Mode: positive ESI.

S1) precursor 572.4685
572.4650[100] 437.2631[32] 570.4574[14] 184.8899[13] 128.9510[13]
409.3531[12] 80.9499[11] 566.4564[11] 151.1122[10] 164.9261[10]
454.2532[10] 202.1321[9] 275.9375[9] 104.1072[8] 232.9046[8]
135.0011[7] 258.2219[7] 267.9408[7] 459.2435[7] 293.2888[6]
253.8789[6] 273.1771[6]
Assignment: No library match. No formula scored well. By mass alone: 151.1122 C10H15O+, 104.1072 C5H14NO+. Commonly read as 104.1072 (choline), though other structures fit. It comes off at 6.2 min.

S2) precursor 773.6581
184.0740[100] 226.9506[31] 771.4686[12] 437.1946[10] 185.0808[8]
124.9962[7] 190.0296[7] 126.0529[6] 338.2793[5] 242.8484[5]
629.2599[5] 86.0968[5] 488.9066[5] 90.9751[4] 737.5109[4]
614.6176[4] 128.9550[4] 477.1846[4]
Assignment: Likely the lipid SM 39:1;O2 (C44H89N2O6P, [M+H]+). A better scan would help confirm this. It comes off at 6.5 min.
Peaks:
86.0968 C5H12N+
184.0740 C5H15NO4P+

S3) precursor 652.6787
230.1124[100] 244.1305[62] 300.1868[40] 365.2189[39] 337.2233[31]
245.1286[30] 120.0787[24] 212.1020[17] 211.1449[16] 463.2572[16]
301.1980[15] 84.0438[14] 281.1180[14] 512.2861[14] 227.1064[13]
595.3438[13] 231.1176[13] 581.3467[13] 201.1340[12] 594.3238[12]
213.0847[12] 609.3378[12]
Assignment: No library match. No formula scored well. By mass alone: 84.0438 C4H6NO+. It comes off at 3.2 min.

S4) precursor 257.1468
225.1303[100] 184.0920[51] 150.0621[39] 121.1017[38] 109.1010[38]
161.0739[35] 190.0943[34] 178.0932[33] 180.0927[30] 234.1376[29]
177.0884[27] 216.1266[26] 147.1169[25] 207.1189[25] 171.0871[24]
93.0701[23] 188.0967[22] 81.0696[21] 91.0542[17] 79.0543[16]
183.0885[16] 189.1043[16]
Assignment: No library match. No formula scored well. It comes off at 6.0 min.

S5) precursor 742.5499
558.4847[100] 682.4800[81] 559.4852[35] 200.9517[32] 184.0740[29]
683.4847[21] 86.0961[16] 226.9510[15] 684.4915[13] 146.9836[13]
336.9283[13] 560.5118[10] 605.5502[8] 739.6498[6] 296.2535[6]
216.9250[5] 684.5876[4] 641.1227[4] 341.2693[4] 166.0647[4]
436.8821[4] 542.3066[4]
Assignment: Best ion formula, uncertain: C39H79N2NaO7P+. What was isolated is the M+1 isotope of that ion. It comes off at 6.8 min.

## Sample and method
Organism or sample type: Cutibacterium acnes
Instrument: maXis
Material: bacterial culture
Medium: fecal culture medium with bile salts
Method: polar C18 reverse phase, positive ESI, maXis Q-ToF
Time: 72 h anaerobic incubation
Extract: methanol
Strain: Propionibacterium acnes HL005PA2
Study: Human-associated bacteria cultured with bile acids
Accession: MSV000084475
